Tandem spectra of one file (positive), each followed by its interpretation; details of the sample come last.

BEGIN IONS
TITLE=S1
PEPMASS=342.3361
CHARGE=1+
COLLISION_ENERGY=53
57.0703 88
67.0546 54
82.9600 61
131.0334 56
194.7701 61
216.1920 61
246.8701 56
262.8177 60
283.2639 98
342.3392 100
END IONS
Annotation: Best ion formula, uncertain: C21H44NO2+. Much of the strong signal is not assigned to this ion. Elutes at 1668 s.

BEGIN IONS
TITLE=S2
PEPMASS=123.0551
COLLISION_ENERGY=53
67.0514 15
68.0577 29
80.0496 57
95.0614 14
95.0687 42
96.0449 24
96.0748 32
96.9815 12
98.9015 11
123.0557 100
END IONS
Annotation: Best structure, with high confidence: Nicotinamide, NC(=O)c1cccnc1 (C6H6N2O, [M+H]+). The spectrum may be mixed. Elutes at 1674 s.

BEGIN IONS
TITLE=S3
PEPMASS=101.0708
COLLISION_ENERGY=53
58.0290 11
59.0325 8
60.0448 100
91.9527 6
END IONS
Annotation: Candidate ion formulas, none certain: C4H9N2O+ 0.39. The spectrum may be mixed. Elutes at 1671 s.

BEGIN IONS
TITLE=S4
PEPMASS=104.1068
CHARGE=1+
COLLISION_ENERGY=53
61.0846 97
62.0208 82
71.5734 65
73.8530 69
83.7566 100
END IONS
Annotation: Ion formula C5H14NO+; adduct and structure open. A better scan would help confirm this. Much of the strong signal is not assigned to this ion. Elutes at 1671 s.

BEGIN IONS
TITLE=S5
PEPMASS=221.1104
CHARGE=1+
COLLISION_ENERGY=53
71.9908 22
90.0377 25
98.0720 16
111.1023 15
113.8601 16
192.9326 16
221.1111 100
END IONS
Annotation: [M+H]+ of C12H16N2S; best candidate, uncertain: Xylazine, Cc1cccc(C)c1NC1=NCCCS1. Elutes at 1668 s.

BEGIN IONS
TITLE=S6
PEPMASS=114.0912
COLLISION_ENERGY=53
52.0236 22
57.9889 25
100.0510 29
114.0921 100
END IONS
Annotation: Ion formula C6H12NO+; adduct and structure open. The spectrum may be mixed. Elutes at 1671 s.

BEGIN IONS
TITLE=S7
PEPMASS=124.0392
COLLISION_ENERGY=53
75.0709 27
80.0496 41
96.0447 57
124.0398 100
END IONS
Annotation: Likely formula C6H5NO2 ([M+H]+, ion C6H6NO2+). Elutes at 1668 s.
Chance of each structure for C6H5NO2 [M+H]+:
- nicotinic acid, O=C(O)c1cccnc1, p=48%
- Isonicotinic acid, O=C(O)c1ccncc1, p=22%
- Picolinic acid, O=C(O)c1ccccn1, p=4%
- something else, p=26%
Peak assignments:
- 80.0496 = C5H6N+ loss of CO2
- 96.0447 = C5H6NO+ loss of CO
- 124.0398 = C6H6NO2+ precursor

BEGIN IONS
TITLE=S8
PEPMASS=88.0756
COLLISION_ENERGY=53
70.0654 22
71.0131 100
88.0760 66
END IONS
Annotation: Likely formula C4H9NO ([M+H]+, ion C4H10NO+). The spectrum may be mixed. Elutes at 1667 s.

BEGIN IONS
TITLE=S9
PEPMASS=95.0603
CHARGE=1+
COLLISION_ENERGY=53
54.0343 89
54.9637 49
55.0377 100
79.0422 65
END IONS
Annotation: Ion formula C5H7N2+; adduct and structure open. Elutes at 1668 s.
Peak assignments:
- 54.0343 = C3H4N+ loss of C2H3N
- 79.0422 = C5H5N+•

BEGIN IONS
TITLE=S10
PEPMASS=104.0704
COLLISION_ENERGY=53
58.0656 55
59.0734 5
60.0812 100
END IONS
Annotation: Likely formula C4H9NO2 ([M+H]+, ion C4H10NO2+). The spectrum may be mixed. Elutes at 1671 s.
Peak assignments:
- 58.0656 = C3H8N+ loss of CH2O2
- 60.0812 = C3H10N+ loss of CO2

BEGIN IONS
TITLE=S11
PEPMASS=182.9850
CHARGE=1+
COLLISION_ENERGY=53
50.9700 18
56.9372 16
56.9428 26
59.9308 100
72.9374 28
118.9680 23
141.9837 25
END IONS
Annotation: Likely inorganic or metal-containing ion. Elutes at 1667 s.

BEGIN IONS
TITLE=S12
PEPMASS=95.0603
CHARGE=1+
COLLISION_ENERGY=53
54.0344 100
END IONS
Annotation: Ion formula C5H7N2+; adduct and structure open. Elutes at 1670 s.
Peak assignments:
- 54.0344 = C3H4N+ loss of C2H3N

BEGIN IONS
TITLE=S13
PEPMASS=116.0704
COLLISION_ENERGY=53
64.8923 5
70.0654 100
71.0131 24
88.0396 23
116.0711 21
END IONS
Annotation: [M+H]+ of C5H9NO2; best candidate, uncertain: Proline, O=C(O)C1CCCN1. Elutes at 1674 s.
Chance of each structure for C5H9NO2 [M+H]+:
- Proline, O=C(O)C1CCCN1, p=59%
- something else, p=41%
Peak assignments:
- 70.0654 = C4H8N+ loss of CH2O2
- 71.0131 = C3H3O2+ loss of C2H7N
- 88.0396 = C3H6NO2+ loss of C2H4
- 116.0711 = C5H10NO2+ precursor

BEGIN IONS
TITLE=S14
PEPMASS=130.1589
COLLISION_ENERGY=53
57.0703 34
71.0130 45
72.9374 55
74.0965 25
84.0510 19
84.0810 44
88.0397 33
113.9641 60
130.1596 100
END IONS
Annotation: Best ion formula, uncertain: C8H20N+. Much of the strong signal is not assigned to this ion. The spectrum may be mixed. Elutes at 1674 s.

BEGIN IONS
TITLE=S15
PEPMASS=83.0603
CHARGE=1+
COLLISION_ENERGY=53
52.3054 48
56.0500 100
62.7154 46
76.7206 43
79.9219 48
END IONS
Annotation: Ion formula C4H7N2+; adduct and structure open. A better scan would help confirm this. Much of the strong signal is not assigned to this ion. Elutes at 1670 s.

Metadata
Sample origin: Rattus norvegicus
Instrument: Thermo Q Exactive Orbitrap
Material: serum
Time: 3 weeks treatment
Health: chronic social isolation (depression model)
Treatment: vehicle (saline)
Sample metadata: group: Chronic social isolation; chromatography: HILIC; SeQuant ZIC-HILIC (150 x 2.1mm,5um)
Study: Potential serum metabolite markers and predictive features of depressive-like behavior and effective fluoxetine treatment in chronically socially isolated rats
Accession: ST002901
